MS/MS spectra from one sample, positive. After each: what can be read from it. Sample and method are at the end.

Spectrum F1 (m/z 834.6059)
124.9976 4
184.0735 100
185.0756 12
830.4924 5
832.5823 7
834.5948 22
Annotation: Likely the lipid PC 40:6 (C48H84NO8P, [M+H]+). A better scan would help confirm this. Eluted at 9.6 min.

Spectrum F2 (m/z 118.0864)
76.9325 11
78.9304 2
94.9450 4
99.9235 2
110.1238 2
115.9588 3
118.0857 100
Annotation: Ion formula probably C5H12NO2+. Eluted at 10.0 min.

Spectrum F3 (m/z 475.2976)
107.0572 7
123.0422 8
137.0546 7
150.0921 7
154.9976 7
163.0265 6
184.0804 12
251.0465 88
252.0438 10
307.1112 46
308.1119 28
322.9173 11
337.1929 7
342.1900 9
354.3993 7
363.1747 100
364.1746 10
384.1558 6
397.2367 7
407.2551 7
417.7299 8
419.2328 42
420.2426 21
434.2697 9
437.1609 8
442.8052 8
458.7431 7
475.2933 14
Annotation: Main product ions: 419.2328 C24H36O4P+, 337.1929 C19H30O3P+, 251.0465 C12H12O4P+. Ion formula probably C28H44O4P+. Eluted at 10.0 min.

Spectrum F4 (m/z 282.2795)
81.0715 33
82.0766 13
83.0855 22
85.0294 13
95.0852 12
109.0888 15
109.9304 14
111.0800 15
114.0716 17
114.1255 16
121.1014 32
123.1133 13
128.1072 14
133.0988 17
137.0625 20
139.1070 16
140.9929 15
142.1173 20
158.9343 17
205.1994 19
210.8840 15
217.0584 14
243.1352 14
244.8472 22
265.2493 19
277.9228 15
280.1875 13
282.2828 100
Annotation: No formula scored well. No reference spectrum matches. Eluted at 10.0 min.

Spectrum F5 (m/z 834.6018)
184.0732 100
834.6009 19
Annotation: Likely the lipid PC 40:6 (C48H84NO8P, [M+H]+). A better scan would help confirm this. Eluted at 10.2 min.

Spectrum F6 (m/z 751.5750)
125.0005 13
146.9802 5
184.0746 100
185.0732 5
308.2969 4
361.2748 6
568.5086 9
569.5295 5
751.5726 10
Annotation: Fragment formulas: 569.5295 C39H69O2+, 568.5086 C38H66NO2+, 125.0005 C2H6O4P+. Ion formula probably C43H80N2O6P+. Eluted at 9.8 min.

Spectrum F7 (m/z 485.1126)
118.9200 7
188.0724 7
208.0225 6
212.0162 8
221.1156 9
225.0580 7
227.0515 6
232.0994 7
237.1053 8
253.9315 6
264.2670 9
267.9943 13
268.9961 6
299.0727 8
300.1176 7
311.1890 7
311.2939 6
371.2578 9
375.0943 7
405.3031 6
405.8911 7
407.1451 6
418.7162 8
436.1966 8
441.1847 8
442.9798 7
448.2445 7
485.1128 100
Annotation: Ion formula probably C23H21F3N2NaO3S+. Another ion of the same compound would help confirm this. Eluted at 9.7 min.

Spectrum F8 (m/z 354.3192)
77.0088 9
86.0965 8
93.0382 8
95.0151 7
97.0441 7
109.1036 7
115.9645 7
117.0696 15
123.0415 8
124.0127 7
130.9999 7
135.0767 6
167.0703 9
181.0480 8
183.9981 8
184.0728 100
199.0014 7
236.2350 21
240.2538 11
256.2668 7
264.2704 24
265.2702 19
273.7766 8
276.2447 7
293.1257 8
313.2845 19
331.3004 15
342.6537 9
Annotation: No formula scored well. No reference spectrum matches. Eluted at 10.2 min.

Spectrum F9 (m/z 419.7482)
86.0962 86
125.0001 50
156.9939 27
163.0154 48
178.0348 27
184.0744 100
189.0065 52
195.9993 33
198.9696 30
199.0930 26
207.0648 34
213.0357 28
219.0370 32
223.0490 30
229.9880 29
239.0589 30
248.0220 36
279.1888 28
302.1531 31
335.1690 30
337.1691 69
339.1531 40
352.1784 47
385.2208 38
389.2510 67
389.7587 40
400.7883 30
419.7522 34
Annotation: No formula scored well. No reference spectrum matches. Eluted at 10.2 min.

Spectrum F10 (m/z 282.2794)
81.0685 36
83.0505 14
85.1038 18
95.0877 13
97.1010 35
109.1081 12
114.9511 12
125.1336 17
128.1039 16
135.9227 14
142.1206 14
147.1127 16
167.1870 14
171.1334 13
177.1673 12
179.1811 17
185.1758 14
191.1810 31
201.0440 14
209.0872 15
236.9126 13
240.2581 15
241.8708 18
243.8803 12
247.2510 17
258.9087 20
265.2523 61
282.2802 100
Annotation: Neutral losses: NH3 to 265.2523. Peaks explained: 265.2523 C18H33O+, 97.1010 C7H13+. Composition C18H36NO+; not identified further. Much of the strong signal is not assigned to this ion. Eluted at 9.9 min.

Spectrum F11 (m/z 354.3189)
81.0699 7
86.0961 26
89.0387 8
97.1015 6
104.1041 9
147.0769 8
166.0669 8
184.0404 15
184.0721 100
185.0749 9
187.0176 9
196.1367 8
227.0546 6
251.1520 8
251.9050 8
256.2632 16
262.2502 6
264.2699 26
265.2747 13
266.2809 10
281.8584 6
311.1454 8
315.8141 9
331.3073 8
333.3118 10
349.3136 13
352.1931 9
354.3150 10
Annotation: No formula scored well. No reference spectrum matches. Eluted at 10.1 min.

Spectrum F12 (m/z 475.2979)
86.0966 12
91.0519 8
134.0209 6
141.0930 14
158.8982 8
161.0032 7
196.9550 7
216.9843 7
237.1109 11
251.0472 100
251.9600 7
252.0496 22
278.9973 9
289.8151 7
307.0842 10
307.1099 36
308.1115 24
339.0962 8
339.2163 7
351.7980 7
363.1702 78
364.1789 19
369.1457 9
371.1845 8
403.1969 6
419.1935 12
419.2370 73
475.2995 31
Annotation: No formula scored well. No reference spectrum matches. Eluted at 10.1 min.

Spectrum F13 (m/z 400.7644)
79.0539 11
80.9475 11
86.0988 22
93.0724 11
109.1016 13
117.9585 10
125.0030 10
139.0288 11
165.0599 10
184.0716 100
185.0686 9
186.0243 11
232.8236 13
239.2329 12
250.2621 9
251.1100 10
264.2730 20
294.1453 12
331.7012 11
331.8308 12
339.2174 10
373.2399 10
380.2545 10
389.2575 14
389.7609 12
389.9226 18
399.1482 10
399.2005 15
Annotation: No formula scored well. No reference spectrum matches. Eluted at 10.2 min.

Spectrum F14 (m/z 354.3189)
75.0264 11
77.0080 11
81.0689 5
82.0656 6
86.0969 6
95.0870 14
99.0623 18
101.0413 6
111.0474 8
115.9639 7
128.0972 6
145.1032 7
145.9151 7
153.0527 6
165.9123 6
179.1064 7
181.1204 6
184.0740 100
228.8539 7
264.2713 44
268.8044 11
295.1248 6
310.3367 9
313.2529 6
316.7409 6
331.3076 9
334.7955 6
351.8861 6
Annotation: No formula scored well. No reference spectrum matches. Eluted at 10.2 min.

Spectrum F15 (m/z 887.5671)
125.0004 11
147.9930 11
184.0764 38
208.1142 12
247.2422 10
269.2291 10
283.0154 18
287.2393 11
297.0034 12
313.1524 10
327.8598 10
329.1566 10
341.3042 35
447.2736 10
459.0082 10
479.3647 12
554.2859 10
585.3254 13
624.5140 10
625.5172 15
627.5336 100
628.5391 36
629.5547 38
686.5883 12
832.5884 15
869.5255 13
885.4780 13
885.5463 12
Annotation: No formula scored well. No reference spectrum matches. Eluted at 10.1 min.

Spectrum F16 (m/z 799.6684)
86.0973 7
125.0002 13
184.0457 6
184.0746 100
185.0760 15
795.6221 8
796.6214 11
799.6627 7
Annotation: Composition C46H92N2O6P+; not identified further. A better scan would help confirm this. Eluted at 9.8 min.

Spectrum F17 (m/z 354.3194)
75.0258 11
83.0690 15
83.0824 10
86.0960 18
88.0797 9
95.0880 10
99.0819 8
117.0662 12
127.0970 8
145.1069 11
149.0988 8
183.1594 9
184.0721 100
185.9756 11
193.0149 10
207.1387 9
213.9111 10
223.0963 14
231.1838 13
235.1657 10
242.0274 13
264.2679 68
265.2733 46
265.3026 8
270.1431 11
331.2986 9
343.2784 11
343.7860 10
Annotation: No formula scored well. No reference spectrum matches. Eluted at 9.9 min.

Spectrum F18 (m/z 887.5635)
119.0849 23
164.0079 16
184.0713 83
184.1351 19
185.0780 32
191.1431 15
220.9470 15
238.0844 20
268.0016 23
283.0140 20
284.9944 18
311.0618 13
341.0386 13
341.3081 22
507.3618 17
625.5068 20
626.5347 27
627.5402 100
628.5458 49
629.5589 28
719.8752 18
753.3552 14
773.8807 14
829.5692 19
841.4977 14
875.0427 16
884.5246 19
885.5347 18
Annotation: No formula scored well. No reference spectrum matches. Eluted at 10.2 min.

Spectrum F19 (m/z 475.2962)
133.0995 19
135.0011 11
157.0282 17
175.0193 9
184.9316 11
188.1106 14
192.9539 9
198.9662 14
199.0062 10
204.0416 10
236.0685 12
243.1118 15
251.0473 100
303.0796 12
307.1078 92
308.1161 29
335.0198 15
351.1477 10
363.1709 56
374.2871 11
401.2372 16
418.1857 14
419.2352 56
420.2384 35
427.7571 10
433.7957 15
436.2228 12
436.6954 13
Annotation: Neutral losses: C4H8 to 419.2352. Main product ions: 419.2352 C24H36O4P+, 307.1078 C16H20O4P+, 251.0473 C12H12O4P+. C28H44O4P+; most likely C28H43O4P as [M+H]+. No structure assigned. Eluted at 10.0 min.
Structure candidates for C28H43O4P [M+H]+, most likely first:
  bis(2,4-ditert-butylphenyl) hydrogen phosphate, CC(C)(C)c1ccc(OP(=O)(O)Oc2ccc(C(C)(C)C)cc2C(C)(C)C)c(C(C)(C)C)c1, p=0.29
  CC(C)(C)CC(C)(C)c1ccc(OP(=O)(O)Oc2ccc(C(C)(C)CC(C)(C)C)cc2)cc1, p=0.16
  not listed, p=0.55

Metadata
Species: Homo sapiens
Mass spectrometer: maXis 4G
Preparation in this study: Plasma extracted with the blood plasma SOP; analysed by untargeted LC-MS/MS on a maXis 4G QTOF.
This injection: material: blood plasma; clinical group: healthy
Dataset: Nobel twin study blood plasma
Keywords: blood, serum, twins, NAFLD, Cirrhosis
